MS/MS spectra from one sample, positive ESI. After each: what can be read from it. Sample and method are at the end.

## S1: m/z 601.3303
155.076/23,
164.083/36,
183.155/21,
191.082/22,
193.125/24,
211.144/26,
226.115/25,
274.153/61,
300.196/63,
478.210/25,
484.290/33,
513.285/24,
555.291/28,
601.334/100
Precursor loses C2H6O to 555.291. Retention 3.1 min.

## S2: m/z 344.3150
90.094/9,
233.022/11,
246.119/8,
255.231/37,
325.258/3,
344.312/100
Best ion formula, uncertain: C20H42NO3+. (p = 0.88). Retention 5.8 min.
Peak assignments: 255.231 C16H31O2+ (C4H11NO lost) | 344.312 C20H42NO3+ precursor

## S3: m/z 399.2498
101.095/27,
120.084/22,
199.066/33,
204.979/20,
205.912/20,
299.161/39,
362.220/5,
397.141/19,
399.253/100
[M+H]+ of C18H39O7P; best candidate, uncertain: Tri(butoxyethyl)phosphate, CCCCOCCOP(=O)(OCCOCCCC)OCCOCCCC. Retention 6.2 min.

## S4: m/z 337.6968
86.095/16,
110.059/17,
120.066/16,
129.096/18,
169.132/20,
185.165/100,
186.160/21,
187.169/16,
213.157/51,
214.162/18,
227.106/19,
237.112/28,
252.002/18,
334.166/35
Fragments with one fitting formula: 86.095 C5H12N+. Often a marker: 86.095 (leucine or isoleucine immonium); isomers are possible. Retention 2.7 min.

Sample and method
Organism: Staphylococcus aureus
Mass spectrometer: maXis
Preparation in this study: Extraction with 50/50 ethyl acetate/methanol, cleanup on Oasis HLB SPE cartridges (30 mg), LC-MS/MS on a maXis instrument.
Clinical group: atopic dermatitis
Extract: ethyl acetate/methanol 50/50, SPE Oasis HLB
Material: bacterial isolate extract
Dataset: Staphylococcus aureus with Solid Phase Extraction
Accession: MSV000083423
